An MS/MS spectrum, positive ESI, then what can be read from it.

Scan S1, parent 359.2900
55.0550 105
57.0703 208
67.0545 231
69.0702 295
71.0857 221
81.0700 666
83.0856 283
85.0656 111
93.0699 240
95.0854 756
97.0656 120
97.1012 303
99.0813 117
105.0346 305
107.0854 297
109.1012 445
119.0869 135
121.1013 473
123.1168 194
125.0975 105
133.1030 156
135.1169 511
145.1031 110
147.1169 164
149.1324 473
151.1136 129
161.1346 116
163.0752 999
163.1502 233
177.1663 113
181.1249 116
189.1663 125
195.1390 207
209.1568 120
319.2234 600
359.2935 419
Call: Low-mass fragments fit 149.1324 C11H17+, 147.1169 C11H15+, 135.1169 C10H15+, 123.1168 C9H15+, 109.1012 C8H13+, 107.0854 C8H11+, 99.0813 C6H11O+, 97.1012 C7H13+, 97.0656 C6H9O+, 95.0854 C7H11+, 93.0699 C7H9+, 85.0656 C5H9O+, 83.0856 C6H11+, 81.0700 C6H9+, 71.0857 C5H11+, 69.0702 C5H9+, 67.0545 C5H7+, 57.0703 C4H9+, 55.0550 C4H7+. Candidate ion formulas, none certain: C19H39N2O4+ (score 0.38, explains 90%). Eluted at 5.3 min.

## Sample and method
Organism: Homo sapiens
Instrument: Q Exactive
Preparation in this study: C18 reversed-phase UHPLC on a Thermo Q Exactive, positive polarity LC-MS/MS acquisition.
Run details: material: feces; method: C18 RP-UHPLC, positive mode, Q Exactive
Data set: ONR HumanStudy
